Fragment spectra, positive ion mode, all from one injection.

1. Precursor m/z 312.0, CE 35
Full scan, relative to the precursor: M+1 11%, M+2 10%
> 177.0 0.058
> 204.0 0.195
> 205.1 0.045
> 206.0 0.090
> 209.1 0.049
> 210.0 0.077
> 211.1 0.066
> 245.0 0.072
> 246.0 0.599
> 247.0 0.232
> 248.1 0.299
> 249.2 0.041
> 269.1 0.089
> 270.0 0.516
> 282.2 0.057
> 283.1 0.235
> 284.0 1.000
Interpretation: Likely inorganic or metal-containing ion. This scan alone may not settle the call. Estimated probability 0.78. Retention time: 0.6 min.

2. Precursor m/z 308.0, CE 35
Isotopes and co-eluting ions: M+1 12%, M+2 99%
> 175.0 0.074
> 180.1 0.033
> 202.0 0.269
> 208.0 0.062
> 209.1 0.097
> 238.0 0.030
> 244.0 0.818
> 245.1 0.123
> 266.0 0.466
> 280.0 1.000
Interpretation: Likely inorganic or metal-containing ion. This scan alone may not settle the call. Estimated probability 0.78. Retention time: 0.6 min.

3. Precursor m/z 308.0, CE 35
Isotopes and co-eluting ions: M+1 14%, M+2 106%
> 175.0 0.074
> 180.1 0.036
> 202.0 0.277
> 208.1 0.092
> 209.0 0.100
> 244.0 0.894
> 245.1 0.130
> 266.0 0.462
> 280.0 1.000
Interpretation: Likely inorganic or metal-containing ion. This scan alone may not settle the call. Estimated probability 0.78. Retention time: 0.6 min.

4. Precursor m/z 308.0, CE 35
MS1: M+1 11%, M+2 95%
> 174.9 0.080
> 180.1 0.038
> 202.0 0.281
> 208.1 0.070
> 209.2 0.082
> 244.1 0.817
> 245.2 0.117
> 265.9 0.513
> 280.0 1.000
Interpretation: Likely inorganic or metal-containing ion. This scan alone may not settle the call. Estimated probability 0.78. Retention time: 0.6 min.

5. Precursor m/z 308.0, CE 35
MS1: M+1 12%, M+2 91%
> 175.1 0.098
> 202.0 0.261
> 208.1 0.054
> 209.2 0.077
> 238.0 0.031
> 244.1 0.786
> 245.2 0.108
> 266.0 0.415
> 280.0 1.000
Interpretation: Likely inorganic or metal-containing ion. This scan alone may not settle the call. Estimated probability 0.78. Retention time: 0.7 min.

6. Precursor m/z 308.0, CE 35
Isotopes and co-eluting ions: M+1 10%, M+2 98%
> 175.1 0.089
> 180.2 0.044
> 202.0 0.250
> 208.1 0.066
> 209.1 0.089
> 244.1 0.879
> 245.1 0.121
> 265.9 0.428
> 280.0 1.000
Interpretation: Likely inorganic or metal-containing ion. Estimated probability 0.80. Retention time: 0.7 min.

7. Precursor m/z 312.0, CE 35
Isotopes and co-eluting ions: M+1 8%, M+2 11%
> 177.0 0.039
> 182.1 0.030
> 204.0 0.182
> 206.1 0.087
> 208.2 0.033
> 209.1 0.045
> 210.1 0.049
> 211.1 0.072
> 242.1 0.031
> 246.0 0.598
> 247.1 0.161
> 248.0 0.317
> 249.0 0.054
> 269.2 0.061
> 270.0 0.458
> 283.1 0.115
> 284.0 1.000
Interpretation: Likely inorganic or metal-containing ion. This scan alone may not settle the call. Estimated probability 0.78. Retention time: 0.7 min.

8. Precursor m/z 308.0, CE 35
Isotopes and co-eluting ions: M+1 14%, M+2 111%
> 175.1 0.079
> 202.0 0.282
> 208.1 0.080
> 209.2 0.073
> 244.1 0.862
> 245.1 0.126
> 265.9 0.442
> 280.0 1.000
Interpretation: Likely inorganic or metal-containing ion. This scan alone may not settle the call. Estimated probability 0.78. Retention time: 0.7 min.

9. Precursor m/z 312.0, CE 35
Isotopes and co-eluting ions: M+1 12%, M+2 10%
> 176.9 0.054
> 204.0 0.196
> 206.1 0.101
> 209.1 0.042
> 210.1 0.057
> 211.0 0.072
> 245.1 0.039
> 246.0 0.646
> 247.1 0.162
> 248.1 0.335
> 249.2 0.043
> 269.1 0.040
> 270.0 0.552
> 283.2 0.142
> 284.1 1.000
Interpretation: Likely inorganic or metal-containing ion. This scan alone may not settle the call. Estimated probability 0.78. Retention time: 0.7 min.

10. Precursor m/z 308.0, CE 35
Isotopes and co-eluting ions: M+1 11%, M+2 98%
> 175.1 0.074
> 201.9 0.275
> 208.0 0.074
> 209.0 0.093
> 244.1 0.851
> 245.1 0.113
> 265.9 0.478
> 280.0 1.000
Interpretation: Likely inorganic or metal-containing ion. This scan alone may not settle the call. Estimated probability 0.78. Retention time: 0.7 min.

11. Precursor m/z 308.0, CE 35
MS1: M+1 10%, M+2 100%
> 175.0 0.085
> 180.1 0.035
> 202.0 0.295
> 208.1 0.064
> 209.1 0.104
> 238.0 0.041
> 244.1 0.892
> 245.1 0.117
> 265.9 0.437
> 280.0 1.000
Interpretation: Likely inorganic or metal-containing ion. This scan alone may not settle the call. Estimated probability 0.78. Retention time: 0.8 min.

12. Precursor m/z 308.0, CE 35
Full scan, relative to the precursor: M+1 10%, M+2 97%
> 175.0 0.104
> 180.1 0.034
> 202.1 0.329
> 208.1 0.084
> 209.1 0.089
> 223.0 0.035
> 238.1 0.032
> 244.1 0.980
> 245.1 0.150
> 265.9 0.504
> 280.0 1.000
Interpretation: Likely inorganic or metal-containing ion. This scan alone may not settle the call. Estimated probability 0.78. Retention time: 0.8 min.

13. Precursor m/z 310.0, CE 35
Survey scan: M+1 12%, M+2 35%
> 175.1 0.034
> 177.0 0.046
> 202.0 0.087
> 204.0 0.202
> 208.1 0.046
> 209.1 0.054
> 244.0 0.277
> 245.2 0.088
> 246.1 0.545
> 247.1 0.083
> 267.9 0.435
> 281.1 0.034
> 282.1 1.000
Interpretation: Likely inorganic or metal-containing ion. This scan alone may not settle the call. Estimated probability 0.78. Retention time: 0.8 min.

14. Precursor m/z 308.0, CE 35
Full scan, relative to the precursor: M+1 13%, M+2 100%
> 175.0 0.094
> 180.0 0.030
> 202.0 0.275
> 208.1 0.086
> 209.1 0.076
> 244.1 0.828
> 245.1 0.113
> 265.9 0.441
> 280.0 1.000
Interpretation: Likely inorganic or metal-containing ion. This scan alone may not settle the call. Estimated probability 0.78. Retention time: 0.8 min.

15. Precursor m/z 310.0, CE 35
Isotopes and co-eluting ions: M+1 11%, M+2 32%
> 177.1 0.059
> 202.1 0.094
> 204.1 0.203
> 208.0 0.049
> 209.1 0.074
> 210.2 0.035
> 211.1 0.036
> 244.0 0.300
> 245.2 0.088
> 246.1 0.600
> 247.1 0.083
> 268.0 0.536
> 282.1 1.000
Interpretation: Likely inorganic or metal-containing ion. This scan alone may not settle the call. Estimated probability 0.78. Retention time: 0.8 min.

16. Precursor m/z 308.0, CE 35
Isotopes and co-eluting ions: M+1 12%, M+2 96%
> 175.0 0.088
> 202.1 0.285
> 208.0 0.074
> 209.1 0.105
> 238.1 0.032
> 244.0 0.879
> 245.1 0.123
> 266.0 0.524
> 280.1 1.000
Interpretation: Likely inorganic or metal-containing ion. This scan alone may not settle the call. Estimated probability 0.78. Retention time: 0.8 min.

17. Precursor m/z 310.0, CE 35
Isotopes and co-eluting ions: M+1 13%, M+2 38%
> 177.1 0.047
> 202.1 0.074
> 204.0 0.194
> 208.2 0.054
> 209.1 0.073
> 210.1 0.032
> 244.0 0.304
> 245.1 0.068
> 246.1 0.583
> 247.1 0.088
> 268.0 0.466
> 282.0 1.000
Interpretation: Likely inorganic or metal-containing ion. This scan alone may not settle the call. Estimated probability 0.78. Retention time: 0.8 min.

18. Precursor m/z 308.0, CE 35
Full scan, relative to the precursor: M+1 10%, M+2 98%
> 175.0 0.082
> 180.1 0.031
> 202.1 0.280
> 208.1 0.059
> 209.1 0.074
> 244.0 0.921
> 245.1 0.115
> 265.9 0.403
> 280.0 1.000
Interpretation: Likely inorganic or metal-containing ion. This scan alone may not settle the call. Estimated probability 0.78. Retention time: 0.9 min.

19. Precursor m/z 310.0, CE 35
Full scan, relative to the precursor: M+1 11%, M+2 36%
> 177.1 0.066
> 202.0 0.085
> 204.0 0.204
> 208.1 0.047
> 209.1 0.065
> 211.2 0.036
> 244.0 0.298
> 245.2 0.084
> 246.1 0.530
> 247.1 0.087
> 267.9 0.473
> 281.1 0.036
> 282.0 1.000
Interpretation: Likely inorganic or metal-containing ion. This scan alone may not settle the call. Estimated probability 0.78. Retention time: 0.9 min.

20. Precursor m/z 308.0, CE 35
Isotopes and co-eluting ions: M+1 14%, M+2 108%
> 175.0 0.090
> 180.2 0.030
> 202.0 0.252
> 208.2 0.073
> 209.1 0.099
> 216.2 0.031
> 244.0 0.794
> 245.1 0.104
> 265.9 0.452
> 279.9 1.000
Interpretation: Likely inorganic or metal-containing ion. This scan alone may not settle the call. Estimated probability 0.78. Retention time: 0.9 min.

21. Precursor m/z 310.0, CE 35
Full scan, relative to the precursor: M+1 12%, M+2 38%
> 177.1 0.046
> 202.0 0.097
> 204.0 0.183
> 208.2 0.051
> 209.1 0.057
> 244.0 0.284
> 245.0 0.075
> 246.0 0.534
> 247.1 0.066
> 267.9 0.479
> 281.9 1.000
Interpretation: Likely inorganic or metal-containing ion. This scan alone may not settle the call. Estimated probability 0.78. Retention time: 0.9 min.

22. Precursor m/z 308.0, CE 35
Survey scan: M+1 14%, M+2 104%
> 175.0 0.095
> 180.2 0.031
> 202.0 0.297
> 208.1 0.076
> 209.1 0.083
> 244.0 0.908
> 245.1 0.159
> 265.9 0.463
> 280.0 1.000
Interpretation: Likely inorganic or metal-containing ion. This scan alone may not settle the call. Estimated probability 0.78. Retention time: 0.9 min.

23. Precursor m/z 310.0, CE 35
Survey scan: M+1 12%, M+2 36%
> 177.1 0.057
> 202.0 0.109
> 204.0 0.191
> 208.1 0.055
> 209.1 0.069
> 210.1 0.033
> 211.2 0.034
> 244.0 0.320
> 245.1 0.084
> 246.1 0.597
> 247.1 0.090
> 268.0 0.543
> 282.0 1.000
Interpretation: Likely inorganic or metal-containing ion. This scan alone may not settle the call. Estimated probability 0.78. Retention time: 0.9 min.

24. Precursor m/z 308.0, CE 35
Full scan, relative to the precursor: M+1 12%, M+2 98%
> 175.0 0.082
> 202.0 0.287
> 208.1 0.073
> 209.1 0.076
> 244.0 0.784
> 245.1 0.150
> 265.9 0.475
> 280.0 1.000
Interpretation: Likely inorganic or metal-containing ion. This scan alone may not settle the call. Estimated probability 0.78. Retention time: 0.9 min.

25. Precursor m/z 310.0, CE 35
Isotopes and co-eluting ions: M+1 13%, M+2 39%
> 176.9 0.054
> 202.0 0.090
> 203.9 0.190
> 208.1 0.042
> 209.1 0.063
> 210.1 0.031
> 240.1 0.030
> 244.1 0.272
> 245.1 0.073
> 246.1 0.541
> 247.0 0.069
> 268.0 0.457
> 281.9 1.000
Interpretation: Likely inorganic or metal-containing ion. This scan alone may not settle the call. Estimated probability 0.78. Retention time: 0.9 min.

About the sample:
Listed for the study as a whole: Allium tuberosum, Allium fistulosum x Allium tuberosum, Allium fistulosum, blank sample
MS platform: LTQ-FT (Thermo Fisher Scientific)
Sample metadata: cultivar: Kinumidori; organism: Allium tuberosum; tissue: leaf
Dataset: Comaparaive metabolite analysis of three Allium species
Repository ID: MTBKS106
